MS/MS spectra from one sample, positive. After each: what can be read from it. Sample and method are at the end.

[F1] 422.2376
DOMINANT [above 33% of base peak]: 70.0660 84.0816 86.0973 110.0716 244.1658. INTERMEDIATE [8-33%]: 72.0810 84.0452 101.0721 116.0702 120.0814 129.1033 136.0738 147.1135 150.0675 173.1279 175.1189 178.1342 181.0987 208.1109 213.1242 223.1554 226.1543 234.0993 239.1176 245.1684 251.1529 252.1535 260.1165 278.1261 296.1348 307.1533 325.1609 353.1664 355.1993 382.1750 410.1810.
By mass alone: 147.1135 C6H15N2O2+, 120.0814 C8H10N+, 110.0716 C5H8N3+, 84.0452 C4H6NO+, 72.0810 C4H10N+. Possible markers: 120.0814 (phenylalanine immonium), 110.0716 (histidine immonium). No formula scored well. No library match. Retention time: 178 s.

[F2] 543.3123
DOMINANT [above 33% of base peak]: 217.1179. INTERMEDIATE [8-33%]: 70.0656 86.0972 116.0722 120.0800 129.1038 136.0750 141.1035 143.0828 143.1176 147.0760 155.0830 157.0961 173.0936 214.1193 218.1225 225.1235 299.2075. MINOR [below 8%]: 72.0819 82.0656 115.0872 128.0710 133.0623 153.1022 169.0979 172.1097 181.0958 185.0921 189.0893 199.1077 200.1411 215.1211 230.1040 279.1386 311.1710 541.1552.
Likely formula C24H42N6O8 ([M+H]+, ion C24H43N6O8+). Retention time: 178 s.
Peak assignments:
- 299.2075 C14H27N4O3+
- 279.1386 C19H19O2+
- 230.1040 C11H12N5O+
- 225.1235 C11H17N2O3+
- 217.1179 C9H17N2O4+
- 214.1193 C9H16N3O3+
- 199.1077 C9H15N2O3+
- 189.0893 C8H9N6+
- 185.0921 C8H13N2O3+
- 169.0979 C8H13N2O2+
- 153.1022 C8H13N2O+
- 147.0760 C5H11N2O3+
- 143.1176 C7H15N2O+
- 143.0828 C6H11N2O2+
- 141.1035 C7H13N2O+
- 128.0710 C6H10NO2+
- 115.0872 C5H11N2O+
- 86.0972 C5H12N+
- 82.0656 C5H8N+
- 72.0819 C4H10N+
- 70.0656 C4H8N+

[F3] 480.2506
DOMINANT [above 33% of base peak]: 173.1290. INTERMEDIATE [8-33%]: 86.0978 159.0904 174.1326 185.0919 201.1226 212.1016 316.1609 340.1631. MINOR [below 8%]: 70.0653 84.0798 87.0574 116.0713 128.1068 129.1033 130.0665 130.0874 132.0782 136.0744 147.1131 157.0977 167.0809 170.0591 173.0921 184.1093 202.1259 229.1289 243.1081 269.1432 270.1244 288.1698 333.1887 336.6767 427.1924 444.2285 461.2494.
By mass alone: 173.1290 C8H17N2O2+, 157.0977 C7H13N2O2+, 147.1131 C6H15N2O2+, 128.1068 C7H14NO+, 116.0713 C5H10NO2+. No formula scored well. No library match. Retention time: 179 s.

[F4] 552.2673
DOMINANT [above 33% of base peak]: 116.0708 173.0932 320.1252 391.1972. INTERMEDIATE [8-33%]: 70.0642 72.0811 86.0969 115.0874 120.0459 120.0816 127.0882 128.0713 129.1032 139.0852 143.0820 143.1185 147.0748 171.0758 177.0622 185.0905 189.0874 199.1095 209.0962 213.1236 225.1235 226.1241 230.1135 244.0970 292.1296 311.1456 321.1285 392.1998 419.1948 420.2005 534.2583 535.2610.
Neutral losses: H2O to 534.2583. By mass alone: 143.1185 C7H15N2O+, 143.0820 C6H11N2O2+, 128.0713 C6H10NO2+, 116.0708 C5H10NO2+, 115.0874 C5H11N2O+, 86.0969 C5H12N+, 72.0811 C4H10N+. No formula scored well. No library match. Retention time: 181 s.

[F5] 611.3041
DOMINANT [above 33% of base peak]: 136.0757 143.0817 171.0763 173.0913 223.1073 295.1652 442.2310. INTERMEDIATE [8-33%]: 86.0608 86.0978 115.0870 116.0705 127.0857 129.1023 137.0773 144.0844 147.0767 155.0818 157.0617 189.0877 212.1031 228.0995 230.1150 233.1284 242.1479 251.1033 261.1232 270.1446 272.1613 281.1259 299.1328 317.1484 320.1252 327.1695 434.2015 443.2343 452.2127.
Likely formula C27H42N6O10 ([M+H]+, ion C27H43N6O10+). Class: Polypeptides. Retention time: 182 s.
Peak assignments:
- 452.2127 C17H32N4O10+•
- 442.2310 C19H32N5O7+
- 320.1252 C15H18N3O5+
- 295.1652 C15H23N2O4+
- 281.1259 C12H17N4O4+
- 272.1613 C12H22N3O4+
- 270.1446 C12H20N3O4+
- 261.1232 C14H17N2O3+
- 251.1033 C12H15N2O4+
- 233.1284 C13H17N2O2+
- 228.0995 C11H16O5+•
- 223.1073 C11H15N2O3+
- 212.1031 C9H14N3O3+
- 189.0877 C7H13N2O4+
- 171.0763 C7H11N2O3+
- 157.0617 C6H9N2O3+
- 155.0818 C7H11N2O2+
- 147.0767 C5H11N2O3+
- 143.0817 C6H11N2O2+
- 136.0757 C8H10NO+
- 129.1023 C6H13N2O+
- 116.0705 C5H10NO2+
- 115.0870 C5H11N2O+
- 86.0608 C4H8NO+

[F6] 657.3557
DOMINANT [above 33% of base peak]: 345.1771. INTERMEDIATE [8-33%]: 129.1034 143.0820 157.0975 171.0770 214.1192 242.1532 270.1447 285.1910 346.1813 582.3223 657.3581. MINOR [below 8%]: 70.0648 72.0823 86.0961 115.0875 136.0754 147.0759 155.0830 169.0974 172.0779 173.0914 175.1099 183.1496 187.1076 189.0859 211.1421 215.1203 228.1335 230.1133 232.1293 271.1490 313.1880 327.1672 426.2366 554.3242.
Tentative composition C28H49N8O10+. Retention time: 183 s.
Peak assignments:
- 657.3581 C28H49N8O10+ (precursor)
- 285.1910 C11H23N7O2+•
- 270.1447 C12H20N3O4+
- 232.1293 C9H18N3O4+
- 214.1192 C9H16N3O3+
- 183.1496 C10H19N2O+
- 171.0770 C7H11N2O3+
- 157.0975 C7H13N2O2+
- 147.0759 C5H11N2O3+
- 143.0820 C6H11N2O2+
- 129.1034 C6H13N2O+
- 115.0875 C5H11N2O+

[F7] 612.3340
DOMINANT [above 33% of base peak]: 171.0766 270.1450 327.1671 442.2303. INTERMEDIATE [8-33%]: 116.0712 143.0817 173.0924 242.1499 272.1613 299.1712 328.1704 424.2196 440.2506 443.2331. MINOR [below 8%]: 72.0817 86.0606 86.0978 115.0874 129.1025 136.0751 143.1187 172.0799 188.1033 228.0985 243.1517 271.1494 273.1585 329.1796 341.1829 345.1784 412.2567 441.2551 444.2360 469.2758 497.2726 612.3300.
Tentative composition C27H46N7O9+. Retention time: 184 s.
Peak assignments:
- 612.3300 C27H46N7O9+ (precursor)
- 497.2726 C22H37N6O7+
- 442.2303 C19H32N5O7+
- 440.2506 C20H34N5O6+
- 424.2196 C19H30N5O6+
- 412.2567 C19H34N5O5+
- 341.1829 C15H25N4O5+
- 329.1796 C9H25N6O7+
- 327.1671 C14H23N4O5+
- 272.1613 C12H22N3O4+
- 270.1450 C12H20N3O4+
- 242.1499 C11H20N3O3+
- 188.1033 C7H14N3O3+
- 173.0924 C7H13N2O3+
- 171.0766 C7H11N2O3+
- 143.1187 C7H15N2O+
- 143.0817 C6H11N2O2+
- 129.1025 C6H13N2O+
- 116.0712 C5H10NO2+

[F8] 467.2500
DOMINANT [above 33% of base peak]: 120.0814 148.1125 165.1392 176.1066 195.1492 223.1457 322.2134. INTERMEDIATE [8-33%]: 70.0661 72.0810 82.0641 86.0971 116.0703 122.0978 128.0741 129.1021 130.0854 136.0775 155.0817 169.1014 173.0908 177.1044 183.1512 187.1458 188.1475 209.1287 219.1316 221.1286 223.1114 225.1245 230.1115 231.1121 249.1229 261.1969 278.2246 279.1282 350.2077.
Likely formula C22H34N4O7 ([M+H]+, ion C22H35N4O7+). Class: Polypeptides. Retention time: 185 s.
Peak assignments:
- 350.2077 C18H28N3O4+
- 322.2134 C17H28N3O3+
- 278.2246 C18H30O2+•
- 261.1969 C16H25N2O+
- 225.1245 C11H17N2O3+
- 223.1114 C16H15O+
- 221.1286 C12H17N2O2+
- 209.1287 C11H17N2O2+
- 195.1492 C11H19N2O+
- 176.1066 C11H14NO+
- 169.1014 C13H13+
- 165.1392 C10H17N2+
- 155.0817 C7H11N2O2+
- 148.1125 C10H14N+
- 129.1021 C6H13N2O+
- 120.0814 C8H10N+
- 116.0703 C5H10NO2+
- 86.0971 C5H12N+
- 72.0810 C4H10N+
- 70.0661 C4H8N+
Candidates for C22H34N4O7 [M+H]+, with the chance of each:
- CC(C)CC(NC(=O)C(NC(=O)C(N)Cc1ccccc1)C(C)O)C(=O)NC(CO)C(=O)O (in silico): 0.11
- CCC(C)C(NC(=O)C(NC(=O)C(N)Cc1ccccc1)C(C)O)C(=O)NC(CO)C(=O)O (in silico): 0.04
- other: 0.85

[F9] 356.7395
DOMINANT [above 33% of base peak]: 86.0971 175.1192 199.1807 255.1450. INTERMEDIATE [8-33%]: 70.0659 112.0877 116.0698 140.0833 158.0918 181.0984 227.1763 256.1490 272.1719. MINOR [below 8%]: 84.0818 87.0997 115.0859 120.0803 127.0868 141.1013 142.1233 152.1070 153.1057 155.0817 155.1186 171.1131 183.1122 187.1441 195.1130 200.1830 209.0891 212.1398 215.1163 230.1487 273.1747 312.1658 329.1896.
By mass alone: 142.1233 C8H16NO+, 86.0971 C5H12N+. Possible markers: 86.0971 (leucine or isoleucine immonium). No formula scored well. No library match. Retention time: 186 s.

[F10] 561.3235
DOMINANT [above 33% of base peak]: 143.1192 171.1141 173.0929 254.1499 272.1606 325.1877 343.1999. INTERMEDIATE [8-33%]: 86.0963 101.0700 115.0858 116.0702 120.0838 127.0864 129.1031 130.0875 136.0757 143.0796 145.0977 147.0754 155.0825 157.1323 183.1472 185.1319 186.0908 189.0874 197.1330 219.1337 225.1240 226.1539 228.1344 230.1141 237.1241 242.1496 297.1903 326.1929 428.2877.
Tentative composition C24H45N6O9+. Retention time: 186 s.
Peak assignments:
- 343.1999 C17H29NO6+•
- 325.1877 C15H25N4O4+
- 272.1606 C12H22N3O4+
- 254.1499 C12H20N3O3+
- 242.1496 C11H20N3O3+
- 237.1241 C12H17N2O3+
- 230.1141 C9H16N3O4+
- 228.1344 C10H18N3O3+
- 226.1539 C9H18N6O+•
- 225.1240 C11H17N2O3+
- 219.1337 C9H19N2O4+
- 197.1330 C15H17+
- 189.0874 C7H13N2O4+
- 173.0929 C7H13N2O3+
- 171.1141 C8H15N2O2+
- 155.0825 C7H11N2O2+
- 145.0977 C6H13N2O2+
- 136.0757 C8H10NO+
- 130.0875 C6H12NO2+
- 129.1031 C6H13N2O+
- 127.0864 C6H11N2O+
- 116.0702 C5H10NO2+
- 86.0963 C5H12N+

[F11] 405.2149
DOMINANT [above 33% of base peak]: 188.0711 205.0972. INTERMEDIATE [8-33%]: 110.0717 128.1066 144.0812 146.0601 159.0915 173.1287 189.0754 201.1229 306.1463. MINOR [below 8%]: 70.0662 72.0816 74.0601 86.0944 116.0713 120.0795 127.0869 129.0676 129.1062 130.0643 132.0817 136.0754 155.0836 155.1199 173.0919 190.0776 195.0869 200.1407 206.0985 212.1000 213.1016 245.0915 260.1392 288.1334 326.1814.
Likely CC(C)C(N)C(=O)NC(C(=O)NC(Cc1c[nH]c2ccccc12)C(=O)O)C(C)O or a close isomer (C20H28N4O5, [M+H]+). Class: Polypeptides. Retention time: 188 s.
Peak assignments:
- 306.1463 C15H20N3O4+
- 205.0972 C11H13N2O2+
- 201.1229 C9H17N2O3+
- 188.0711 C11H10NO2+
- 173.1287 C8H17N2O2+
- 159.0915 C10H11N2+
- 146.0601 C9H8NO+
- 144.0812 C10H10N+
- 136.0754 C8H10NO+
- 128.1066 C7H14NO+
- 127.0869 C6H11N2O+
- 116.0713 C5H10NO2+
- 110.0717 C5H8N3+
- 72.0816 C4H10N+
- 70.0662 C4H8N+
Candidates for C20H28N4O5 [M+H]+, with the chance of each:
- CC(C)C(N)C(=O)NC(C(=O)NC(Cc1c[nH]c2ccccc12)C(=O)O)C(C)O: 0.73
- other: 0.27

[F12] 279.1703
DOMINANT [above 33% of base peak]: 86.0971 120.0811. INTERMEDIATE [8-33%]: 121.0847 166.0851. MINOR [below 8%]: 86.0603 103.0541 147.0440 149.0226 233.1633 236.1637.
[M+H]+ of C15H22N2O3; a weak lead is H-Phe-Leu-OH, CC(C)CC(NC(=O)C(N)Cc1ccccc1)C(=O)O or something close to it. Class: Carboxylic acids and derivatives. Retention time: 189 s.
Peak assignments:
- 147.0440 C9H7O2+
- 120.0811 C8H10N+
- 103.0541 C8H7+
- 86.0971 C5H12N+

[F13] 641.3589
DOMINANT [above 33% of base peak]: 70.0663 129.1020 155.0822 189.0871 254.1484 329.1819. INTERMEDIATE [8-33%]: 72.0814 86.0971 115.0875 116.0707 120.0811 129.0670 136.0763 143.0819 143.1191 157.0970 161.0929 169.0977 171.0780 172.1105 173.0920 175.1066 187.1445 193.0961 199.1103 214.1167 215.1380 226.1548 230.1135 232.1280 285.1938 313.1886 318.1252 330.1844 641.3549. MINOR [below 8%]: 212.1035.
[M+H]+ of C28H48N8O9; a weak lead is CC(C)C(NC(=O)CN)C(=O)NCC(=O)NC(C(=O)N1CCCC1C(=O)NCC(=O)NC(C(=O)NCC(=O)O)C(C)C)C(C)C or something close to it. Class: Polypeptides. A better scan would help confirm this. Retention time: 191 s.
Peak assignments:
- 230.1135 C9H16N3O4+
- 226.1548 C11H20N3O2+
- 212.1035 C9H14N3O3+
- 199.1103 C12H13N3+•
- 193.0961 C8H11N5O+•
- 189.0871 C7H13N2O4+
- 187.1445 C9H19N2O2+
- 173.0920 C7H13N2O3+
- 169.0977 C8H13N2O2+
- 161.0929 C6H13N2O3+
- 157.0970 C7H13N2O2+
- 155.0822 C7H11N2O2+
- 143.1191 C7H15N2O+
- 143.0819 C6H11N2O2+
- 136.0763 C8H10NO+
- 129.1020 C6H13N2O+
- 129.0670 C5H9N2O2+
- 120.0811 C8H10N+
- 116.0707 C5H10NO2+
- 115.0875 C5H11N2O+
- 86.0971 C5H12N+
- 72.0814 C4H10N+
Candidates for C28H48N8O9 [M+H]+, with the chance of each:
- CC(C)C(NC(=O)CN)C(=O)NCC(=O)NC(C(=O)N1CCCC1C(=O)NCC(=O)NC(C(=O)NCC(=O)O)C(C)C)C(C)C: 0.52
- other: 0.48

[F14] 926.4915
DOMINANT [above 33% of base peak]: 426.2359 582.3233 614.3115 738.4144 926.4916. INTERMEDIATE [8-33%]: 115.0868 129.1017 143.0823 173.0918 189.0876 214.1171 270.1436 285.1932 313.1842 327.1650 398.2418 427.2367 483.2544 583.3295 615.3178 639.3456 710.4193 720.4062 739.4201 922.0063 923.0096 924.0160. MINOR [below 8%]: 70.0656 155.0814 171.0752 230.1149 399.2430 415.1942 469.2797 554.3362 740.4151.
By mass alone: 173.0918 C7H13N2O3+, 155.0814 C7H11N2O2+, 143.0823 C6H11N2O2+, 115.0868 C5H11N2O+, 70.0656 C4H8N+. No formula scored well. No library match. Retention time: 191 s.

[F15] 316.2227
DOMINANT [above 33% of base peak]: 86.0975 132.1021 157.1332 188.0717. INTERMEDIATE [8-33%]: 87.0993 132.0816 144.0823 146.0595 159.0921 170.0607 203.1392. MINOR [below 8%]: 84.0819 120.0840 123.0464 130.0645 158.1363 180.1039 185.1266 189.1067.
Tentative composition C15H30N3O4+. A better scan would help confirm this. Retention time: 193 s.
Peak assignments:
- 203.1392 C9H19N2O3+
- 170.0607 C11H8NO+
- 159.0921 C10H11N2+
- 157.1332 C8H17N2O+
- 146.0595 C9H8NO+
- 132.1021 C6H14NO2+
- 132.0816 C9H10N+
- 130.0645 C9H8N+
- 86.0975 C5H12N+
- 84.0819 C5H10N+

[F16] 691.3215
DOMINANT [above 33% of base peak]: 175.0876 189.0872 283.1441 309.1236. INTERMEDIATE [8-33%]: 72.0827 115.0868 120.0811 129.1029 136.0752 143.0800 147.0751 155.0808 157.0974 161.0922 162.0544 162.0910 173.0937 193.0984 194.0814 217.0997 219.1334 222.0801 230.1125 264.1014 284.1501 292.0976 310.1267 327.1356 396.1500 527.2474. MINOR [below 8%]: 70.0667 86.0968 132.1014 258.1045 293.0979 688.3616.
Tentative composition C33H47N4O12+. A better scan would help confirm this. Retention time: 193 s.
Peak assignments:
- 527.2474 C24H37N3O10+•
- 396.1500 C15H26NO11+
- 327.1356 C18H19N2O4+
- 309.1236 C18H17N2O3+
- 292.0976 C18H14NO3+
- 283.1441 C17H19N2O2+
- 264.1014 C15H12N4O+•
- 222.0801 C14H10N2O+•
- 194.0814 C10H12NO3+
- 193.0984 C10H13N2O2+
- 189.0872 C7H13N2O4+
- 175.0876 C10H11N2O+
- 162.0910 C10H12NO+
- 161.0922 C6H13N2O3+
- 157.0974 C7H13N2O2+
- 136.0752 C8H10NO+
- 132.1014 C6H14NO2+
- 129.1029 C6H13N2O+
- 120.0811 C8H10N+
- 115.0868 C5H11N2O+
- 86.0968 C5H12N+

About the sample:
Sample origin: Acinonyx jubatus
MS platform: maXis
Study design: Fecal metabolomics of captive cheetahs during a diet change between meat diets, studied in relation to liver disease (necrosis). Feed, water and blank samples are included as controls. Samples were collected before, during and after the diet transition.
Material: feces
Treatment: original diet (Special Beef)
Method: C18 positive ESI maXis
Health: unhealthy
Data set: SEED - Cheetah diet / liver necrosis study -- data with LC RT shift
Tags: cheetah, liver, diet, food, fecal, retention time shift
